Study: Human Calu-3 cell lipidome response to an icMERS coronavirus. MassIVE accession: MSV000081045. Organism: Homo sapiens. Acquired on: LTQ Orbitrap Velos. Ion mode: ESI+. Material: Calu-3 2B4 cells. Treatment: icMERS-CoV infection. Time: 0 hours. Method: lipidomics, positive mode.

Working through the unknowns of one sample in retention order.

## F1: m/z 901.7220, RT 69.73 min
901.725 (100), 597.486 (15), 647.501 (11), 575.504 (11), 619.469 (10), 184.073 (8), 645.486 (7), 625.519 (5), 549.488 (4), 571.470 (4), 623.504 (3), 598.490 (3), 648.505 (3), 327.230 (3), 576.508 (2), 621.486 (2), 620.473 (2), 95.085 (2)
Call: Fragments with one fitting formula: 95.085 C7H11+. Formula: undetermined. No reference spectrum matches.

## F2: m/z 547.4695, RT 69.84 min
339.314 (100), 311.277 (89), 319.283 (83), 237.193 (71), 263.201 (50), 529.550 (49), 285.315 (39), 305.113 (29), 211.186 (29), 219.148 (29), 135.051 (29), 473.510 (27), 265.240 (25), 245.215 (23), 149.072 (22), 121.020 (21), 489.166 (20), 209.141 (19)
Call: Ion formula C35H63O4+; adduct and structure open. This scan alone may not settle the call. Some main peaks are unassigned, so the spectrum may be mixed.

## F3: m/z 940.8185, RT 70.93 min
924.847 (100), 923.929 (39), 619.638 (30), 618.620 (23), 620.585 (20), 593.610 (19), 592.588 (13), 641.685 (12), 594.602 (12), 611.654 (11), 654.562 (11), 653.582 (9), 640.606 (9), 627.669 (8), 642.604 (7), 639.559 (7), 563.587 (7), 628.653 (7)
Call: Tentative composition C60H108NO6+. The selected precursor is its M+2 isotope peak.

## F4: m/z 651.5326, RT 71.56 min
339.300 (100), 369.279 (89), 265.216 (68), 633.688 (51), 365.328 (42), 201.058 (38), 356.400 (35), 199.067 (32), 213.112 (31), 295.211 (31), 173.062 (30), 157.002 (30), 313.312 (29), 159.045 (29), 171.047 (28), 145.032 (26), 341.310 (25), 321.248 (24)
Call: Ion formula C43H71O4+; adduct and structure open. This scan alone may not settle the call.

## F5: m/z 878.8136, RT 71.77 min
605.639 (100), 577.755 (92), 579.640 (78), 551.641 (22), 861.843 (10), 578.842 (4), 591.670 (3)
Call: Tentative composition C55H108NO6+.

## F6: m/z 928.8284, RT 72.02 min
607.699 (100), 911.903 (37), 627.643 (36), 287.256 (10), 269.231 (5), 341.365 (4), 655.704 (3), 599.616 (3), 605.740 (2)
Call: Tentative composition C59H110NO6+.

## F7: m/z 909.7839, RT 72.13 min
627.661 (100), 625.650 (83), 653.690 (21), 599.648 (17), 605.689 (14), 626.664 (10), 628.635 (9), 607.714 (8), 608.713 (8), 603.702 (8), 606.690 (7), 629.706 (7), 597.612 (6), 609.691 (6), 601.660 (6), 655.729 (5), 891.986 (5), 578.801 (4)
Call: Tentative composition C57H106NaO6+. This ion alone may not settle the call.

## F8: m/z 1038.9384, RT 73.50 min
1021.907 (100), 689.718 (40, C47H93O2+), 653.621 (23, C45H81O2+), 737.707 (17, C50H91NO2+•), 717.698 (17), 739.682 (16, C46H91O6+), 693.728 (15, C50H93+), 692.734 (13), 655.627 (8), 691.728 (8), 627.559 (7), 715.724 (5), 1003.956 (5), 765.716 (4, C52H93O3+), 315.234 (4), 1022.639 (2), 681.625 (2)
Call: Tentative composition C67H124NO6+. Likely class: Glycerolipids. Estimated probability 0.77.

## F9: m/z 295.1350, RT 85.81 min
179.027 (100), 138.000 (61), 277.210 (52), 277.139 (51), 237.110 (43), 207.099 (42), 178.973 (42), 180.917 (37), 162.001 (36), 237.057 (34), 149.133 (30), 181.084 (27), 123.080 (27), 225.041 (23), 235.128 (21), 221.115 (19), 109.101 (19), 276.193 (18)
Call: Fragments with one fitting formula: 149.133 C11H17+, 109.101 C8H13+. Formula: undetermined. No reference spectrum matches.

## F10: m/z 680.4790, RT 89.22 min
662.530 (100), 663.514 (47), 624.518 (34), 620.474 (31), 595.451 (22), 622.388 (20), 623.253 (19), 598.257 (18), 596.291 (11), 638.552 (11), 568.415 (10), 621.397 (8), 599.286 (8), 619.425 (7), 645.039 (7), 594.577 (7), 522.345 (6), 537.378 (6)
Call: Tentative composition C42H67NO4P+. This ion alone may not settle the call.
